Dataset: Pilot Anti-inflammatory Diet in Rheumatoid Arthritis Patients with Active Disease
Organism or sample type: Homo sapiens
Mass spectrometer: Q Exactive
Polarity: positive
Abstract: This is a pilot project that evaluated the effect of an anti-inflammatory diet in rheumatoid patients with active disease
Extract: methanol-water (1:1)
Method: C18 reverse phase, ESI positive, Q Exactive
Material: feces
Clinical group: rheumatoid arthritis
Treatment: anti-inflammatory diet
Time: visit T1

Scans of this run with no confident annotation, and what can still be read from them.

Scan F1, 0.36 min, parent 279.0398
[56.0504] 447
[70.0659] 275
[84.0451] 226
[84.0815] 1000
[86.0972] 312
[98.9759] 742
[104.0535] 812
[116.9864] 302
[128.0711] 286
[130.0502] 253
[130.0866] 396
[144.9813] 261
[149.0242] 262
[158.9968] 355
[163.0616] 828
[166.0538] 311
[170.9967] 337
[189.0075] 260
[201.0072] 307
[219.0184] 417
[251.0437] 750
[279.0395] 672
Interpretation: Neutral losses: C2H4O2 to 219.0184, C6H10O5 to 116.9864, C6H12O6 to 98.9759. Low-mass fragments fit 130.0866 C6H12NO2+, 130.0502 C5H8NO3+, 128.0711 C6H10NO2+, 84.0815 C5H10N+, 84.0451 C4H6NO+, 70.0659 C4H8N+, 56.0504 C3H6N+. Formula: undetermined. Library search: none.

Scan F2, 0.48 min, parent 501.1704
[70.0659] 113 "C4H8N+"
[72.8954] 54
[84.0815] 165 "C5H10N+"
[86.0974] 75 "C5H12N+"
[138.0550] 104 "C7H8NO2+"
[208.0572] 96
[226.0693] 249 "C8H13NNaO5+"
[298.0904] 260 "C11H17NNaO7+"
[429.1485] 314 "C16H26N2NaO10+ (C3H4O2 lost)"
[466.1046] 70
[501.1693] 1000 "precursor"
Interpretation: Likely (NAG)(anNAM)-None, CC(=O)NC1C(OC2C3COC(O3)C(NC(C)=O)C2OC(C)C(=O)O)OC(CO)C(O)C1O (C19H30N2O12, [M+Na]+). Confidence 0.73.
Structure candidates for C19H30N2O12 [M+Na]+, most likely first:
  0.73 (NAG)(anNAM)-None, CC(=O)NC1C(OC2C3COC(O3)C(NC(C)=O)C2OC(C)C(=O)O)OC(CO)C(O)C1O
  0.27 none of these

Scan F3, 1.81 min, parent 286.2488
[72.0815] 79 "C4H10N+"
[86.0970] 67 "C5H12N+"
[100.0762] 59 "C5H10NO+"
[128.1073] 1000 "C7H14NO+"
[142.1226] 167 "C8H16NO+"
[155.0012] 63
[286.2493] 781 "precursor"
Interpretation: Best ion formula, uncertain: C15H32N3O2+. Confidence 0.64.
Structure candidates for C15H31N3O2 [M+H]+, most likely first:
  0.11 CCCC(=O)NCCCCNCCCNC(=O)CCC (in silico)
  0.04 CC(C)C(=O)NCCCCNCCCNC(=O)C(C)C (in silico)
  0.85 none of these

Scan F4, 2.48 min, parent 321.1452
[55.9263] 63
[67.0332] 55
[70.0658] 208 "C4H8N+"
[72.0818] 79 "C4H10N+"
[84.0816] 170 "C5H10N+"
[86.0971] 254 "C5H12N+"
[120.0813] 120 "C8H10N+"
[122.0605] 469 "C7H8NO+"
[122.8651] 64
[124.0759] 82 "C7H10NO+"
[129.1029] 89 "C6H13N2O+"
[130.0493] 62 "C5H8NO3+"
[136.0760] 1000 "C8H10NO+"
[138.0916] 65 "C8H12NO+"
[150.0551] 706 "C8H8NO2+"
[164.0708] 151 "C9H10NO2+"
[168.0659] 201 "C8H10NO3+"
[190.1573] 66
[243.1130] 88 "C14H15N2O2+ (C2H6O3 lost)"
[321.1445] 86 "precursor"
Interpretation: Best ion formula, uncertain: C16H21N2O5+. Confidence 0.56.
Structure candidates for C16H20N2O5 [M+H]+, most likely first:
  0.07 CC1=C(O)C(=CO)C(CO)=CN1Cc1cnc(C)c(O)c1CO
  0.04 Cc1ncc(Cc2nc(C)c(O)c(CO)c2CO)c(CO)c1O
  0.04 Cc1ncc(CO)c(Cc2nc(C)c(O)c(CO)c2CO)c1O
  0.03 CC1=C(O)C(=CO)C(CO)=CN1Cc1c(CO)cnc(C)c1O
  0.82 none of these

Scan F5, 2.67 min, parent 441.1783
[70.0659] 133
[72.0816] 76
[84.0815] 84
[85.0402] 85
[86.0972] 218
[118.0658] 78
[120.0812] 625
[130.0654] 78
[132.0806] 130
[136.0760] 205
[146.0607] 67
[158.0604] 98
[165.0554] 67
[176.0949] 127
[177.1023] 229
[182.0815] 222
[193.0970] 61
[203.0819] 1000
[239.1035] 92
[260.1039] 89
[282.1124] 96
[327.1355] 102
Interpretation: Low-mass fragments fit 136.0760 C8H10NO+, 132.0806 C9H10N+, 130.0654 C9H8N+, 120.0812 C8H10N+, 118.0658 C8H8N+, 86.0972 C5H12N+, 85.0402 C3H5N2O+, 84.0815 C5H10N+, 72.0816 C4H10N+, 70.0659 C4H8N+. Ranked ion formulas (unconfirmed): C22H25N4O6+ (score 0.20, explains 100%). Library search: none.

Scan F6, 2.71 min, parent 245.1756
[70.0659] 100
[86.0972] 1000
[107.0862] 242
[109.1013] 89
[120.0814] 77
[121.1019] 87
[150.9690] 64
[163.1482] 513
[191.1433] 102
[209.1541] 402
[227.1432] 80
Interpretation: Neutral losses: 2 H2O to 209.1541, 3 H2O to 191.1433. Low-mass fragments fit 120.0814 C8H10N+, 109.1013 C8H13+, 86.0972 C5H12N+, 70.0659 C4H8N+. Formula: undetermined. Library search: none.

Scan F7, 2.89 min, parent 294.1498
[70.0660] 567 "C4H8N+"
[72.0816] 39 "C4H10N+"
[84.0816] 123 "C5H10N+"
[102.0916] 111 "C5H12NO+"
[110.0612] 37 "C6H8NO+"
[123.0442] 46 "C7H7O2+"
[124.0762] 248 "C7H10NO+"
[138.0921] 35 "C8H12NO+"
[146.0641] 60
[147.0589] 40
[152.1069] 37 "C9H14NO+"
[166.0870] 66 "C9H12NO2+"
[206.1176] 37 "C12H16NO2+ (C7H4 lost)"
[217.1015] 224 "C17H13+ (C2H7NO2 lost)"
[223.0756] 218 "C15H11O2+ (C4H9N lost)"
[234.1127] 41
[235.1132] 63 "C17H15O+ (C2H5NO lost)"
[237.0924] 75 "C16H13O2+ (C3H7N lost)"
[245.0964] 248 "C18H13O+ (CH7NO lost)"
[248.1296] 36
[263.1072] 390 "C18H15O2+ (CH5N lost)"
[294.1495] 1000 "precursor"
Interpretation: Best ion formula, uncertain: C19H20NO2+. Confidence 0.79.

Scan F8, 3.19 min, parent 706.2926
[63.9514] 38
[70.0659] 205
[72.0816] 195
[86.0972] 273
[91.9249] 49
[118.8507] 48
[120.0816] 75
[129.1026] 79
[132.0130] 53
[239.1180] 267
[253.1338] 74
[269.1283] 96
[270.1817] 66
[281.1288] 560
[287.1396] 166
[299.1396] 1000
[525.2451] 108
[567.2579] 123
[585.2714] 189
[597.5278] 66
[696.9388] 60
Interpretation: Low-mass fragments fit 129.1026 C6H13N2O+, 120.0816 C8H10N+, 86.0972 C5H12N+, 72.0816 C4H10N+, 70.0659 C4H8N+. Formula: undetermined. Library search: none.

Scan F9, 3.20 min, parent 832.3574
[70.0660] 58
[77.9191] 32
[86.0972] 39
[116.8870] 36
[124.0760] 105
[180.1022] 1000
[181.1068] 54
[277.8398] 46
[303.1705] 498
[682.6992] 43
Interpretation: Low-mass fragments fit 124.0760 C7H10NO+, 70.0660 C4H8N+. Formula: undetermined. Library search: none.

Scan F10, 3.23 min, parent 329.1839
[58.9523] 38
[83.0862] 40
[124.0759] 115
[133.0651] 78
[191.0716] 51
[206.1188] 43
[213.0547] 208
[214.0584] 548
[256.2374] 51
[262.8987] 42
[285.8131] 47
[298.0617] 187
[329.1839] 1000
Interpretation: Low-mass fragments fit 124.0759 C7H10NO+, 83.0862 C6H11+. Formula: undetermined. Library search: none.

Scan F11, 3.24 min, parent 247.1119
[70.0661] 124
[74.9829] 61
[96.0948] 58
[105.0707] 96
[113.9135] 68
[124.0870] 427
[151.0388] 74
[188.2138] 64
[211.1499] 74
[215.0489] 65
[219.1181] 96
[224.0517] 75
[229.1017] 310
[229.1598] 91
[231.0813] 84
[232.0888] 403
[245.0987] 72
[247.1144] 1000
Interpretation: Neutral losses: H2O to 229.1017, CO to 219.1181. Low-mass fragments fit 105.0707 C8H9+, 70.0661 C4H8N+. Formula: undetermined. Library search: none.

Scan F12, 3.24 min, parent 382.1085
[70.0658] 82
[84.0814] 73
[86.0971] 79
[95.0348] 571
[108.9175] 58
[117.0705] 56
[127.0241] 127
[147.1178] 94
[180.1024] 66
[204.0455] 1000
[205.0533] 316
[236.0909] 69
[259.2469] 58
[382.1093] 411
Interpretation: Low-mass fragments fit 147.1178 C11H15+, 117.0705 C9H9+, 95.0348 C3H3N4+, 86.0971 C5H12N+, 84.0814 C5H10N+, 70.0658 C4H8N+. Ranked ion formulas (unconfirmed): C19H21NNaO4S+ (score 0.23, explains 90%). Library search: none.

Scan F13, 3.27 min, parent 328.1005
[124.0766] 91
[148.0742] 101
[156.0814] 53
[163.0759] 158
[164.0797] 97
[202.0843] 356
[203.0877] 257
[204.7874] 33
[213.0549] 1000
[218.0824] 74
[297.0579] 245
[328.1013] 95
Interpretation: Neutral losses: CH5N to 297.0579. Low-mass fragments fit 156.0814 C11H10N+, 124.0766 C7H10NO+. Formula: undetermined. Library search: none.

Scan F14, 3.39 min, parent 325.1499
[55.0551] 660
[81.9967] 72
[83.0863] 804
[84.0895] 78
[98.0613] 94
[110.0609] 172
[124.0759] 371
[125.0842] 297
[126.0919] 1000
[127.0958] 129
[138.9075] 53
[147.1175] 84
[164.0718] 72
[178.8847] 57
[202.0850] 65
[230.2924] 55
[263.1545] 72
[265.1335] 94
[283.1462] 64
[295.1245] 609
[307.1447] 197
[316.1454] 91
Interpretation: Low-mass fragments fit 126.0919 C7H12NO+, 124.0759 C7H10NO+, 110.0609 C6H8NO+, 83.0863 C6H11+, 55.0551 C4H7+. Formula: undetermined. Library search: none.

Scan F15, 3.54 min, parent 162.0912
[71.9560] 37
[84.9606] 42
[103.9103] 40
[120.0813] 204 "C8H10N+ (C2H2O lost)"
[134.0972] 66 "C9H12N+ (CO lost)"
[162.0912] 1000 "precursor"
Interpretation: Likely formula C10H11NO ([M+H]+, ion C10H12NO+). Confidence 0.89.
Structure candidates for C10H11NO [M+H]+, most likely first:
  0.06 6-methyl-3,4-dihydro-1H-quinolin-2-one, Cc1ccc2c(c1)CCC(=O)N2
  0.05 2,4-dimethyl-5-[(1Z)-penta-1,3,4-trienyl]-1,3-oxazole, C=C=CC=Cc1oc(C)nc1C
  0.04 1-(2-azabicyclo[5.2.0]nona-3,5,8-trien-2-yl)ethanone, CC(=O)N1C=CC=CC2C=CC21
  0.85 none of these

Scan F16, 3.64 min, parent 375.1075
[56.9053] 32
[72.0816] 81
[81.0709] 40 "C6H9+"
[107.0854] 40 "C8H11+"
[119.0862] 39 "C9H11+"
[149.0596] 39 "C9H9O2+"
[149.0980] 42
[180.1024] 34
[185.9302] 33
[202.0843] 71
[276.7594] 39
[325.1521] 45
[339.1942] 38
[345.0606] 668 "C17H13O8+ (C2H6 lost)"
[356.2679] 83
[360.0847] 216 "C18H16O8+•"
[375.1077] 1000 "precursor"
Interpretation: Tentatively skullcapflavone II, COc1cccc(O)c1-c1cc(=O)c2c(O)c(OC)c(OC)c(OC)c2o1 or a related isomer (C19H18O8, [M+H]+). Likely class: Flavonoids. Confidence 0.56.
Structure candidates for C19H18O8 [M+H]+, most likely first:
  0.34 skullcapflavone II, COc1cccc(O)c1-c1cc(=O)c2c(O)c(OC)c(OC)c(OC)c2o1
  0.08 Ternatin, COc1cc(-c2oc3c(OC)c(OC)cc(O)c3c(=O)c2OC)ccc1O
  0.03 Calycopterin, COc1c(OC)c(O)c2c(=O)c(OC)c(-c3ccc(O)cc3)oc2c1OC
  0.55 none of these

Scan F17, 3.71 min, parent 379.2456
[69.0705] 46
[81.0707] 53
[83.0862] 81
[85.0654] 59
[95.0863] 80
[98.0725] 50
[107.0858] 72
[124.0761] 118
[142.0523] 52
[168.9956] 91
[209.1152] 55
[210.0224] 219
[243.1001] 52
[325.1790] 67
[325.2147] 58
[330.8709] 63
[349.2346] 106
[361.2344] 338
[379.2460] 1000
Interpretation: Neutral losses: CH2O to 349.2346, 3 H2O to 325.2147. Low-mass fragments fit 124.0761 C7H10NO+, 107.0858 C8H11+, 95.0863 C7H11+, 85.0654 C5H9O+, 83.0862 C6H11+, 81.0707 C6H9+, 69.0705 C5H9+. Formula: undetermined. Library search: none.

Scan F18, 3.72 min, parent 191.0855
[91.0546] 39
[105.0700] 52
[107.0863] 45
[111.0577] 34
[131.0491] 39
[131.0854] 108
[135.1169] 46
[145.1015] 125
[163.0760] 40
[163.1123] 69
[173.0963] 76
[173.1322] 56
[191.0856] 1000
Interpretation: Best ion formula, uncertain: C15H11+. May be an in-source fragment.

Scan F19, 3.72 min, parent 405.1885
[52.9616] 53
[64.0095] 55
[84.0818] 68
[85.0655] 64 "C5H9O+"
[95.0864] 95 "C7H11+"
[107.0865] 63 "C8H11+"
[197.0196] 65
[343.1882] 1000 "C19H28NaO4+ (CH2O3 lost)"
[351.2347] 99
[375.0724] 90
[405.1865] 242 "precursor"
Interpretation: Best ion formula, uncertain: C20H30NaO7+. Confidence 0.87.

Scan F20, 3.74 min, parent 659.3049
[86.0973] 52 "C5H12N+"
[140.9842] 33
[146.0581] 89 "C7H9NNaO+"
[180.1025] 116 "C10H14NO2+"
[186.1764] 31
[190.0478] 49 "C8H9NNaO3+"
[190.0842] 46 "C9H13NNaO2+"
[197.2523] 36
[202.0842] 1000 "C10H13NNaO2+"
[281.1639] 57 "C16H22N2NaO+"
[310.2745] 31
[313.1530] 849
[325.1530] 556
[357.1427] 935
[367.1661] 57 "C21H23N2O4+"
[369.1439] 87
[434.3041] 41
[438.1784] 33
[659.3093] 57 "precursor"
Interpretation: Best ion formula, uncertain: C34H44N4NaO8+. Confidence 0.61.

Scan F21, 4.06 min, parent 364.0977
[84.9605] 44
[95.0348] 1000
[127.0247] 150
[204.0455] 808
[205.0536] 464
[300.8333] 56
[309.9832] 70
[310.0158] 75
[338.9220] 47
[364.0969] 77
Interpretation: Low-mass fragments fit 95.0348 C3H3N4+. Ranked ion formulas (unconfirmed): C17H14N7OS+ (score 0.29, explains 71%). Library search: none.

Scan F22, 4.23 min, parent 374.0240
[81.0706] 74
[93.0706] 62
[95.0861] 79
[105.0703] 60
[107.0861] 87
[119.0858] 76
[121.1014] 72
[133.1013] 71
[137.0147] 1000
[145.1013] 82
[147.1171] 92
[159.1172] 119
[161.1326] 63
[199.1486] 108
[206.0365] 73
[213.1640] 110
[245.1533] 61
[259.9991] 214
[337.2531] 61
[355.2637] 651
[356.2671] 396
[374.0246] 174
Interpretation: Composition C14H13N3NaO4S2+; not identified further. A better scan would help confirm this.
